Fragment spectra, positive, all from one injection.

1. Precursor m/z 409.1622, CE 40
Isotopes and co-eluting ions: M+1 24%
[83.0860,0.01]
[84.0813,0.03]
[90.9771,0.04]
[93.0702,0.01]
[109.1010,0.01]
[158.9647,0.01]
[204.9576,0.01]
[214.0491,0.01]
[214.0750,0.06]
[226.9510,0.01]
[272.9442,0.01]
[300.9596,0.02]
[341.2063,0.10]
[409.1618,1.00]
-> By mass alone: 109.1010 C8H13+, 93.0702 C7H9+, 84.0813 C5H10N+, 83.0860 C6H11+. Retention time: 8.4 min.

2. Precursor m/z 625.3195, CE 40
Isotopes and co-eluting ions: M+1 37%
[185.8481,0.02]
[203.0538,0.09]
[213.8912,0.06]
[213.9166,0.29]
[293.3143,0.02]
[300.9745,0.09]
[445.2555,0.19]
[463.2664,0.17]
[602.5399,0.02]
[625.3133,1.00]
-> Losses from the precursor: C6H10O5 to 463.2664, C6H12O6 to 445.2555. Retention time: 8.3 min.

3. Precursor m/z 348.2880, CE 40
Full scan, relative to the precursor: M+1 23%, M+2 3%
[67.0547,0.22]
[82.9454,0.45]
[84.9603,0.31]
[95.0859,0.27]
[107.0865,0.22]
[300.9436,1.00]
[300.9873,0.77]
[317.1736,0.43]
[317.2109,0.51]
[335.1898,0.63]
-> By mass alone: 107.0865 C8H11+, 95.0859 C7H11+, 67.0547 C5H7+. Retention time: 8.2 min.

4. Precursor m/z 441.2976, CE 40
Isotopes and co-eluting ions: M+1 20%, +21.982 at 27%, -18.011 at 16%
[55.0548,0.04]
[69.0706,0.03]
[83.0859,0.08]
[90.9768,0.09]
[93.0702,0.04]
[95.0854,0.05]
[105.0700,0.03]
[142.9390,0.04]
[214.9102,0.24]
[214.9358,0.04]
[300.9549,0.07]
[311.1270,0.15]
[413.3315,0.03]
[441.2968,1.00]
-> By mass alone: 105.0700 C8H9+, 95.0854 C7H11+, 93.0702 C7H9+, 83.0859 C6H11+, 69.0706 C5H9+, 55.0548 C4H7+. Retention time: 8.0 min.

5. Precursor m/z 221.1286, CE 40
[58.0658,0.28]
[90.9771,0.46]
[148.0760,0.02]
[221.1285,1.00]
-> Ion formula C12H17N2O2+; adduct and structure open. The spectrum may be mixed. Retention time: 8.1 min.

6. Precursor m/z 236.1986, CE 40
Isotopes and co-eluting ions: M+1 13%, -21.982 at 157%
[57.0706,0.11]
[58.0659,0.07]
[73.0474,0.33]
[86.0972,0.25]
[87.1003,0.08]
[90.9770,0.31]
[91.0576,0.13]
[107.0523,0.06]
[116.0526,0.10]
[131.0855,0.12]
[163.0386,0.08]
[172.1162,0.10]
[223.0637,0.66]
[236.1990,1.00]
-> Ion formula C13H27NNaO+; adduct and structure open. Another ion of the same compound would help confirm this. Retention time: 8.3 min.

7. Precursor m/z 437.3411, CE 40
[81.0703,0.22] = C6H9+
[93.0701,0.19] = C7H9+
[95.0860,0.31] = C7H11+
[107.0856,0.24] = C8H11+
[119.0855,0.23] = C9H11+
[121.1009,0.20] = C9H13+
[133.1006,0.23] = C10H13+
[135.1167,0.19] = C10H15+
[145.1013,0.19] = C11H13+
[159.1169,0.17] = C12H15+
[214.0764,0.77]
[300.9659,0.24]
[419.3315,0.35] = C30H43O+
[437.3434,1.00] = C30H45O2+ (precursor)
-> Ion formula C30H45O2+; adduct and structure open. The spectrum may be mixed. Retention time: 8.2 min.

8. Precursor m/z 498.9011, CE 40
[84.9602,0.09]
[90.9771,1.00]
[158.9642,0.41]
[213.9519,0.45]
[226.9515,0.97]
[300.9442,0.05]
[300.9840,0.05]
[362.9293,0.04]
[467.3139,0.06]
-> Probably not a sample metabolite as such: salt cluster ion, C7H3O10F6Na6+. The spectrum may be mixed. Retention time: 8.0 min.

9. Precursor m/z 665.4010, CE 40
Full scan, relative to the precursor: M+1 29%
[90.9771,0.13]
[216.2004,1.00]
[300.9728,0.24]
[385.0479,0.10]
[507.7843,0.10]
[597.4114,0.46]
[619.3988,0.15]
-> Losses from the precursor: CH2O2 to 619.3988. Formula candidates: C31H63NaO11P+ 0.23. Retention time: 8.0 min.

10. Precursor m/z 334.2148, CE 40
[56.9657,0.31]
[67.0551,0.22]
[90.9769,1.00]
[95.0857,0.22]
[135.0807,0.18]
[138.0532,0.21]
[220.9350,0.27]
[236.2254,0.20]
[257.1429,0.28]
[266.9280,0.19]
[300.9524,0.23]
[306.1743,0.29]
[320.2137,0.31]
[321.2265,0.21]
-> By mass alone: 135.0807 C9H11O+, 95.0857 C7H11+, 67.0551 C5H7+. The spectrum may be mixed. Retention time: 8.0 min.

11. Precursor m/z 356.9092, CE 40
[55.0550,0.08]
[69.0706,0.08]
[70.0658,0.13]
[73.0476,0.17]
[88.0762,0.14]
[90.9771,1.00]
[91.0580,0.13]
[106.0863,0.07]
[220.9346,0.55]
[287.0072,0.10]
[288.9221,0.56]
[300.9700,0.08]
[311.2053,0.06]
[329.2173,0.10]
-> By mass alone: 106.0863 C4H12NO2+, 88.0762 C4H10NO+, 70.0658 C4H8N+, 69.0706 C5H9+, 55.0550 C4H7+. The spectrum may be mixed. Retention time: 8.0 min.

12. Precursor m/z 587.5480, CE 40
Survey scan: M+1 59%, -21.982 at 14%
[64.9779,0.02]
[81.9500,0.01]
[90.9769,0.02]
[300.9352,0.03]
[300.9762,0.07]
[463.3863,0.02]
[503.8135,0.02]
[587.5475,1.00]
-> Likely inorganic or metal-containing ion. Retention time: 8.3 min.

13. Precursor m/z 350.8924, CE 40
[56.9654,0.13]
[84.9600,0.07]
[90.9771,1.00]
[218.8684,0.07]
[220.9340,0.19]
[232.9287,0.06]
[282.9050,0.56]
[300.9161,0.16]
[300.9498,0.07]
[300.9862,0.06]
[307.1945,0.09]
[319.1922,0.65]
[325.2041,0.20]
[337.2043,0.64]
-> Likely inorganic or metal-containing ion. The spectrum may be mixed. Retention time: 8.1 min.

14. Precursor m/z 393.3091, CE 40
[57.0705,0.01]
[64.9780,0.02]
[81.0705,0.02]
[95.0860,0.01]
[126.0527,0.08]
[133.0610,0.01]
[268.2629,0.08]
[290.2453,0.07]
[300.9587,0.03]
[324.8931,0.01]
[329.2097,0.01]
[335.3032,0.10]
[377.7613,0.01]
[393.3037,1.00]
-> By mass alone: 95.0860 C7H11+, 81.0705 C6H9+, 57.0705 C4H9+. The spectrum may be mixed. Retention time: 8.3 min.

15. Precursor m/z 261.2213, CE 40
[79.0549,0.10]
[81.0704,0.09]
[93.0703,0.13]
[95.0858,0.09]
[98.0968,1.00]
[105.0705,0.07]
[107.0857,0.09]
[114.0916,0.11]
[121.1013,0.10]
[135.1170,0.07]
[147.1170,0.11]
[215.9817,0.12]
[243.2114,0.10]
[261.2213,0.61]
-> Ion formula C18H29O+; adduct and structure open. The spectrum may be mixed. Retention time: 8.3 min.

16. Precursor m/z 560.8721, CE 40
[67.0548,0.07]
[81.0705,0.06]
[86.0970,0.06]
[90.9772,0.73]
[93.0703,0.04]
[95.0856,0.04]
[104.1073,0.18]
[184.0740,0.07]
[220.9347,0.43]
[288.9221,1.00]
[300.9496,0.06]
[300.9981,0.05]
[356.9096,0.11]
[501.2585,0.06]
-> Likely inorganic or metal-containing ion. The spectrum may be mixed. Retention time: 8.1 min.

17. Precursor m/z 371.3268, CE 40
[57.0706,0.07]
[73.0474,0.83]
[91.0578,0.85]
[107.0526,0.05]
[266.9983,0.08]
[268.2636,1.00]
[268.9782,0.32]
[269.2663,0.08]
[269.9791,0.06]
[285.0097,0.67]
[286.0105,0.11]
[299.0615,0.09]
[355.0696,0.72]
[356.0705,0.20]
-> Likely siloxane background ion. The spectrum may be mixed. Retention time: 8.3 min.

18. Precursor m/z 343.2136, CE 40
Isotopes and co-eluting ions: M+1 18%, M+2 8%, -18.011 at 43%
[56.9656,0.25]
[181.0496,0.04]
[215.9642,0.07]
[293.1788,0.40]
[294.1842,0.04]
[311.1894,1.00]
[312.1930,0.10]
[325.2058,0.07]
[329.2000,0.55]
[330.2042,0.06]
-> Losses from the precursor: CH4O to 311.1894. Formula candidates: C17H32N2O3P+ 0.13. Retention time: 8.2 min.

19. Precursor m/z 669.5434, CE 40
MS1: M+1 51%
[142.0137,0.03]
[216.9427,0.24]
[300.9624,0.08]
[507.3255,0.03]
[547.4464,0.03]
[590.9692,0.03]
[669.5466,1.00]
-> Likely inorganic or metal-containing ion. Retention time: 8.3 min.

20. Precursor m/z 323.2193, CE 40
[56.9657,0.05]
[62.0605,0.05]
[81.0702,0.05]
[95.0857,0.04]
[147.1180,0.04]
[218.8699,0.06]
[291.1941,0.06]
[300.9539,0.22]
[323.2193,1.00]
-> Ion formula C17H32NaO4+; adduct and structure open. Another ion of the same compound would help confirm this. The spectrum may be mixed. Retention time: 8.1 min.

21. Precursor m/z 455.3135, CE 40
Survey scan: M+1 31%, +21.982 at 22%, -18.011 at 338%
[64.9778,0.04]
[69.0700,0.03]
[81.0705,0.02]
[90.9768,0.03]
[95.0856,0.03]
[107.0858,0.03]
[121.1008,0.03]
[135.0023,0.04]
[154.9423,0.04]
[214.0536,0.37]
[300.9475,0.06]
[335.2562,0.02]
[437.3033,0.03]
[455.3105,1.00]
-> By mass alone: 121.1008 C9H13+, 107.0858 C8H11+, 95.0856 C7H11+, 81.0705 C6H9+, 69.0700 C5H9+. Retention time: 8.3 min.

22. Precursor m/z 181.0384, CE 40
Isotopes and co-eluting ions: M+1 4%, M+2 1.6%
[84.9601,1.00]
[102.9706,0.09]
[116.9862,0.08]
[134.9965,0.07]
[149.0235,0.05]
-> Likely inorganic or metal-containing ion. Retention time: 8.4 min.

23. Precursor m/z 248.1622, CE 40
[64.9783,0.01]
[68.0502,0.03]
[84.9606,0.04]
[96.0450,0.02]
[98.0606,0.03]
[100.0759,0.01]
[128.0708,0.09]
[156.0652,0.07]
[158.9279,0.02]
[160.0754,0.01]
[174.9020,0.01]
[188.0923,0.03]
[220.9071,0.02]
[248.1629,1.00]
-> By mass alone: 128.0708 C6H10NO2+, 100.0759 C5H10NO+, 98.0606 C5H8NO+, 96.0450 C5H6NO+, 68.0502 C4H6N+. The spectrum may be mixed. Retention time: 8.3 min.

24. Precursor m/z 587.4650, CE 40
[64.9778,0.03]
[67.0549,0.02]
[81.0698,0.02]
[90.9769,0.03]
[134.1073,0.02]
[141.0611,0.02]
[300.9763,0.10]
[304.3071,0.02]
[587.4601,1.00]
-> By mass alone: 81.0698 C6H9+, 67.0549 C5H7+. The spectrum may be mixed. Retention time: 8.1 min.

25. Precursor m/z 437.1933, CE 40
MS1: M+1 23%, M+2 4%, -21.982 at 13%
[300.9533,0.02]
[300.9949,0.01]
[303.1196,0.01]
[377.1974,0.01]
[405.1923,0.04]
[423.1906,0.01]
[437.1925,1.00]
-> Best ion formula, uncertain: C24H30NaO6+. This scan alone may not settle the call. Retention time: 8.3 min.

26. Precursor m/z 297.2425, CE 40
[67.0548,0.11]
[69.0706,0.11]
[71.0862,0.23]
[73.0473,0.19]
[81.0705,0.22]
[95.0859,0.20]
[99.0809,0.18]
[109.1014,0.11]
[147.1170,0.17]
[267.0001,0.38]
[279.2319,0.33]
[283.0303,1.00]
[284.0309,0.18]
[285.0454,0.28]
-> Best ion formula, uncertain: C18H33O3+. The spectrum may be mixed. Retention time: 8.3 min.

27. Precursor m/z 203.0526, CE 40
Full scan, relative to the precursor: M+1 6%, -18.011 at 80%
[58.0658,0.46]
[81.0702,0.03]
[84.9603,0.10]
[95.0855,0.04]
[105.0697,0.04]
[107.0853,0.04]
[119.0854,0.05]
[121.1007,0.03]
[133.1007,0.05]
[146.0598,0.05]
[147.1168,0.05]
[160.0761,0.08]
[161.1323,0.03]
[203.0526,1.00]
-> Best ion formula, uncertain: C6H12NaO6+. May be an in-source fragment. Retention time: 8.3 min.

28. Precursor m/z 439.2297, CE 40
[81.0705,0.04] = C6H9+
[90.9773,0.03]
[93.0701,0.04] = C7H9+
[95.0865,0.04] = C7H11+
[105.0702,0.03] = C8H9+
[109.1013,0.05] = C8H13+
[121.1020,0.03] = C9H13+
[216.1502,0.11]
[216.1769,0.07]
[281.1369,0.05] = C13H22NaO5+
[300.9514,0.04]
[371.1624,0.03]
[379.2090,0.07] = C19H32NaO6+
[439.2292,1.00] = C21H36NaO8+ (precursor)
-> Best ion formula, uncertain: C21H36NaO8+. The spectrum may be mixed. Retention time: 8.3 min.

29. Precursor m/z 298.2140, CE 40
[55.0550,0.14] = C4H7+
[57.0706,0.12] = C4H9+
[67.0550,0.14] = C5H7+
[69.0706,0.23] = C5H9+
[81.0705,0.24] = C6H9+
[83.0861,0.18] = C6H11+
[95.0860,0.26] = C7H11+
[97.1016,0.13] = C7H13+
[109.1015,0.14] = C8H13+
[245.2263,0.19] = C18H29+
[263.2372,0.27]
[280.2635,0.30]
[284.0306,0.14]
[298.2141,1.00] = C18H29NNaO+ (precursor)
-> Likely formula C18H29NO ([M+Na]+, ion C18H29NNaO+). Another ion of the same compound would help confirm this. The spectrum may be mixed. Retention time: 8.2 min.

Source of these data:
Organism: Triticum aestivum
Mass spectrometer: Thermo Q Exactive HF-X Orbitrap
Sample metadata: strain: Zhengmai 7698; method: positive polarity, C18; extract: 80% methanol; material: grain; cultivar: ZM7698; chromatography: Reversed phase; Thermo Hypersil GOLD C18 (100 x 2.1mm, 1.9um)
Study: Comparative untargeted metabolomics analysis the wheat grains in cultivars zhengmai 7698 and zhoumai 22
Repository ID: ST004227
